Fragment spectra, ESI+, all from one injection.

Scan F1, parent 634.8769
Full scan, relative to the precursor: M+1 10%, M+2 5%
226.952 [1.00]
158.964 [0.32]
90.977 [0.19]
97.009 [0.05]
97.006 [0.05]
Reads as inorganic or metal-containing ion. (p = 0.80). It comes off at 1055 s. CE 27.5.

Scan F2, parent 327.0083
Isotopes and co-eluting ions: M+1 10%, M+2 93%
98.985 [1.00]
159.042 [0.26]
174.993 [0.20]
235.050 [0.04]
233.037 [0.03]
Ion formula probably C9H19Cl3O4P+. It comes off at 1056 s. CE 27.5.

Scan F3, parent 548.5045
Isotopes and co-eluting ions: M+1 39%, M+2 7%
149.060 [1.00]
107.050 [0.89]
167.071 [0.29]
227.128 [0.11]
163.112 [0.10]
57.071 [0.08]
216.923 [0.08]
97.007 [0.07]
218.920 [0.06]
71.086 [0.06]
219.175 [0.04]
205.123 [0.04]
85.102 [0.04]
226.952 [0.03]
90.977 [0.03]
Likely Irganox 1076, CCCCCCCCCCCCCCCCCCOC(=O)CCc1cc(C(C)(C)C)c(O)c(C(C)(C)C)c1 or a close isomer (C35H62O3, [M+NH4]+). Likely class: Fatty Acyls. (p = 0.83). It comes off at 1056 s. CE 27.5.
Possible structures for C35H62O3 [M+NH4]+ (probability): Irganox 1076, CCCCCCCCCCCCCCCCCCOC(=O)CCc1cc(C(C)(C)C)c(O)c(C(C)(C)C)c1: 83% | something else: 17%
Peaks: 219.175 C15H23O+ | 205.123 C13H17O2+ | 167.071 C9H11O3+ | 163.112 C11H15O+ | 149.060 C9H9O2+ | 107.050 C7H7O+ | 71.086 C5H11+ | 57.071 C4H9+

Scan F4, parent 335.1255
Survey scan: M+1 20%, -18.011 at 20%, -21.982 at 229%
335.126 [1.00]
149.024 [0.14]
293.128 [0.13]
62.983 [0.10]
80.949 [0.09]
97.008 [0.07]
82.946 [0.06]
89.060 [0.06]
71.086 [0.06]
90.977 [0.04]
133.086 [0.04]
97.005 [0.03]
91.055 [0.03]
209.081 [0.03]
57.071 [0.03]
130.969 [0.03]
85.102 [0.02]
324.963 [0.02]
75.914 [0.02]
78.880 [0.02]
Ion formula C19H20NaO4+; adduct and structure open. Another ion of the same compound would help confirm this. It comes off at 1057 s. CE 27.5.

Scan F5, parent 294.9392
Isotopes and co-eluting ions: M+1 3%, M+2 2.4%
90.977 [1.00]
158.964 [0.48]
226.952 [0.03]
Reads as inorganic or metal-containing ion. (p = 0.80). It comes off at 1057 s. CE 27.5.

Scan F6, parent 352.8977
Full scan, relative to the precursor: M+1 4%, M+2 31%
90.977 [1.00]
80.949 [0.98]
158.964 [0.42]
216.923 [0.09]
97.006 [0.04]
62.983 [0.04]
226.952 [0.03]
Reads as inorganic or metal-containing ion. (p = 0.80). It comes off at 1057 s. CE 27.5.

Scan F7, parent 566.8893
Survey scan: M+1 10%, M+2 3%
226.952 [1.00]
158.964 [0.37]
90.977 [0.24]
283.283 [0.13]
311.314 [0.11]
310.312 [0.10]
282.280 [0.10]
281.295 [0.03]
Probably not a sample metabolite as such: salt cluster ion, C8O8F12Na5+. (p = 0.82). It comes off at 1057 s. CE 27.5.

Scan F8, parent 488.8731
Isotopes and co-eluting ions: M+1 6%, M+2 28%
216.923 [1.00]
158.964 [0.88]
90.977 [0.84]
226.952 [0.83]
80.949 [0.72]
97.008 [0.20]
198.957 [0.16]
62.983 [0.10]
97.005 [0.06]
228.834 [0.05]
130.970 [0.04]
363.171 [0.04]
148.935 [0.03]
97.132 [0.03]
Reads as inorganic or metal-containing ion. (p = 0.80). It comes off at 1058 s. CE 27.5.

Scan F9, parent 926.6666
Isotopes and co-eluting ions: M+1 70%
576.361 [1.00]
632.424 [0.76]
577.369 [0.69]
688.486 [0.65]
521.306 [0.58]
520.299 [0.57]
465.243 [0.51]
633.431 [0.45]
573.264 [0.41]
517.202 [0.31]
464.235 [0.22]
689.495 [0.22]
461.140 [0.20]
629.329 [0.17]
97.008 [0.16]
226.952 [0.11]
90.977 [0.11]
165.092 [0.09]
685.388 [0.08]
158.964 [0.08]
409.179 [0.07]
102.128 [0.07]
Fragments with one fitting formula: 165.092 C10H13O2+, 102.128 C6H16N+. It comes off at 1058 s. CE 27.5.

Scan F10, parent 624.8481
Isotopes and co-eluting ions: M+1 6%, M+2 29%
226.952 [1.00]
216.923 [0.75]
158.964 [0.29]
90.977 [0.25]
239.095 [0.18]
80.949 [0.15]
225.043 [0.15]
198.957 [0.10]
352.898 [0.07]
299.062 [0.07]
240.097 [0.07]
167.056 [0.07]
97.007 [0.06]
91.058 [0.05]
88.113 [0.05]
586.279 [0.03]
Reads as inorganic or metal-containing ion. (p = 0.80). It comes off at 1058 s. CE 27.5.

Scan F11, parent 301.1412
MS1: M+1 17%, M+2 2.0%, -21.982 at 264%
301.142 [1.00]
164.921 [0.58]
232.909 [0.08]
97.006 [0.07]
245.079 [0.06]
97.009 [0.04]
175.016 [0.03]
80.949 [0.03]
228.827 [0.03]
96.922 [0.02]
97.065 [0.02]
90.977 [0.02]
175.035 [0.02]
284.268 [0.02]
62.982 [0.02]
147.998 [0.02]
Ion formula probably C16H22NaO4+. This scan alone may not settle the call. It comes off at 1059 s. CE 27.5.

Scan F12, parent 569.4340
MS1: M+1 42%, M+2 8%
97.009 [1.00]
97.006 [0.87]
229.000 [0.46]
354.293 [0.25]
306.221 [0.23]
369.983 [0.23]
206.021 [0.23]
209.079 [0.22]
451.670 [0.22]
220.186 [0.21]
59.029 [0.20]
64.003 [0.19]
Ion formula C35H62KO3+; adduct and structure open. Another ion of the same compound would help confirm this. Much of the strong signal is not assigned to this ion. It comes off at 1059 s. CE 27.5.

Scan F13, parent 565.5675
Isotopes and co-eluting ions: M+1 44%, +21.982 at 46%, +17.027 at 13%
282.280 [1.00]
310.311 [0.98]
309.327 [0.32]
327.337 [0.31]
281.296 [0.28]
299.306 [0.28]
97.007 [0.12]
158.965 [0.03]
Likely N-[2-(hexadecanoylamino)ethyl]octadecanamide, CCCCCCCCCCCCCCCCCC(=O)NCCNC(=O)CCCCCCCCCCCCCCC or a close isomer (C36H72N2O2, [M+H]+). Likely class: Fatty Acyls. (p = 0.73). It comes off at 1060 s. CE 27.5.
Possible structures for C36H72N2O2 [M+H]+ (probability): N-[2-(hexadecanoylamino)ethyl]octadecanamide, CCCCCCCCCCCCCCCCCC(=O)NCCNC(=O)CCCCCCCCCCCCCCC: 73% | something else: 27%
Peaks: 327.337 C20H43N2O+ | 310.311 C20H40NO+ | 309.327 C20H41N2+ | 299.306 C18H39N2O+ | 282.280 C18H36NO+ | 281.296 C18H37N2+

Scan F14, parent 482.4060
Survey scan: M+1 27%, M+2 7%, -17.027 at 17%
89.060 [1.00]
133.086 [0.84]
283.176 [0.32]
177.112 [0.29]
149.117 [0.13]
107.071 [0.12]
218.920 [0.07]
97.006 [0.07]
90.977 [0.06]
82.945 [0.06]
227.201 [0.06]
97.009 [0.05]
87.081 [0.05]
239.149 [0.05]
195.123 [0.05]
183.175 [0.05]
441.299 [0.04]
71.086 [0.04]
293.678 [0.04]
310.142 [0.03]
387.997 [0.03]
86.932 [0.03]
C25H56NO7+; most likely C25H52O7 as [M+NH4]+. No structure assigned. Likely class: Organooxygen compounds. (p = 0.89). It comes off at 1060 s. CE 27.5.
Possible structures for C25H52O7 [M+NH4]+ (probability): CCCCCCCCCCCCCOCCOCCOCCOCCOCCOCCO: 27% | CCCCCCCCCCCC(C)OCCOCCOCCOCCOCCOCCO (in silico): 8% | something else: 65%
Peaks: 283.176 C12H27O7+ | 239.149 C10H23O6+ | 227.201 C14H27O2+ | 195.123 C8H19O5+ | 183.175 C12H23O+ | 149.117 C7H17O3+ | 107.071 C4H11O3+ | 87.081 C5H11O+

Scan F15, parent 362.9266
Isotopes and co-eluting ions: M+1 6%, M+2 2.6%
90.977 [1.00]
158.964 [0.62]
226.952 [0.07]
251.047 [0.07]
Probably not a sample metabolite as such: salt cluster ion, C5H5O10Na6+. (p = 0.94). It comes off at 1062 s. CE 27.5.

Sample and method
Species: Homo sapiens
MS platform: Thermo Q Exactive Orbitrap
Sample metadata: strain: TERT-hWA; method: hexane phase; reversed phase C18; positive mode; treatment: adipogenic differentiation cocktail; time: day 6; extract: hexane phase; material: Adipocyte spheroids
Project: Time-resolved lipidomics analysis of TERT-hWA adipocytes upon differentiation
